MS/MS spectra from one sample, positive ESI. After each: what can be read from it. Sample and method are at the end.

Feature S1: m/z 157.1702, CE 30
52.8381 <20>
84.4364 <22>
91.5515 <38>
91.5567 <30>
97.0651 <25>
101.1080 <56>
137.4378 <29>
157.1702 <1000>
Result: Composition C9H21N2+; not identified further. A better scan would help confirm this. RT = 204 s

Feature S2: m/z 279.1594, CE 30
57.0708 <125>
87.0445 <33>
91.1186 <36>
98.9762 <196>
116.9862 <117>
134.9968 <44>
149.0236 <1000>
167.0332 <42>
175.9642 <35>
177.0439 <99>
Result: Ion C16H23O4+, likely [M+H]+ of C16H22O4; structure open. Likely class: Benzene and substituted derivatives. (p = 0.99). RT = 204 s.
Possible structures for C16H22O4 [M+H]+ (probability): MEHP, CCCCC(CC)COC(=O)c1ccccc1C(=O)O (30%); Dibutyl phthalate, CCCCOC(=O)c1ccccc1C(=O)OCCCC (8%); Octyl hydrogen phthalate, CCCCCCCCOC(=O)c1ccccc1C(=O)O (6%); Diisobutyl phthalate, CC(C)COC(=O)c1ccccc1C(=O)OCC(C)C (4%); other (52%)
Fragment ions: 57.0708 C4H9+; 149.0236 C8H5O3+ (C8H18O lost)

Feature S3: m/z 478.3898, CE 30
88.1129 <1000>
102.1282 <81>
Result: Ion formula probably C29H52NO4+. Likely class: Steroids and steroid derivatives. A better scan would help confirm this. (p = 0.88). RT = 205 s.
Fragment ions: 88.1129 C5H14N+; 102.1282 C6H16N+

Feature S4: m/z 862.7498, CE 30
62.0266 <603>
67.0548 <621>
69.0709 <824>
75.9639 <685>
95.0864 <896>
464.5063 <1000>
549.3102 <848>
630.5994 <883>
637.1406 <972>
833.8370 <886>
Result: Composition C53H100NO7+; not identified further. A better scan would help confirm this. Some main peaks are unassigned, so the spectrum may be mixed. RT = 205 s

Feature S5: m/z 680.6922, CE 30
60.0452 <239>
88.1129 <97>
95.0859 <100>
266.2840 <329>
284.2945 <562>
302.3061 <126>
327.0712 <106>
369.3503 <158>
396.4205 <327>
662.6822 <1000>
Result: Ion formula probably C44H90NO3+. RT = 205 s

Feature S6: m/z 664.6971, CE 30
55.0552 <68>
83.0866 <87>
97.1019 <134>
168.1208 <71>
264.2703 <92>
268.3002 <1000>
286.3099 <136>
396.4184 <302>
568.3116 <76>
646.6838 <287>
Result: Ion formula probably C44H90NO2+. RT = 207 s

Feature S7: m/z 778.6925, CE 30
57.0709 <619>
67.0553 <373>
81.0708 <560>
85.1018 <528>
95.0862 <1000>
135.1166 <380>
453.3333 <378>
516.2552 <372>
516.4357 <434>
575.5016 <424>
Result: Ion formula probably C48H92NO6+. RT = 208 s.
Fragment ions: 57.0709 C4H9+; 67.0553 C5H7+; 81.0708 C6H9+; 85.1018 C6H13+; 95.0862 C7H11+

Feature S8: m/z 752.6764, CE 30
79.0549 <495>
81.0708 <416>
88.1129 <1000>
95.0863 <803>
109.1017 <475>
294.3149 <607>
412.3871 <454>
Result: Ion formula probably C46H90NO6+. A better scan would help confirm this. (p = 0.88) The spectrum may be mixed. RT = 209 s.
Fragment ions: 79.0549 C6H7+; 81.0708 C6H9+; 95.0863 C7H11+; 109.1017 C8H13+

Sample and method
Organism: Homo sapiens
Instrument: Thermo Q Exactive Orbitrap
Study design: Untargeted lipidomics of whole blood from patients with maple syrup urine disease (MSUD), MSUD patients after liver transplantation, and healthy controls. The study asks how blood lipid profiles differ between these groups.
Sample: material: whole blood; clinical group: healthy control; extract: methanol; method: reversed-phase C18, positive mode; sample source: Whole blood
Project: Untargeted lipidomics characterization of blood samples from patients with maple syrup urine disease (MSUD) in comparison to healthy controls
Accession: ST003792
